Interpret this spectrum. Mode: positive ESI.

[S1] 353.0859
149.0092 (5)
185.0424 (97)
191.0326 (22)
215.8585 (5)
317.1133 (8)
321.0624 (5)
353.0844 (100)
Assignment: Tentative composition C14H18NaO9+. This scan alone may not settle the call. Confidence 0.64. Eluted at 62 s.
Fragment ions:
  149.0092: C4H5O6+
  185.0424: C6H10NaO5+
  191.0326: C8H8NaO4+
  353.0844: C14H18NaO9+ precursor

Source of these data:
Sample origin: Cucumis melo (melon)
Instrument: Q Exactive
Treatment: co-inoculation Pseudomonas chlororaphis 1606 + Bacillus subtilis 3610
Material: leaves
Time: 5 days
Data set: bacterized leaves
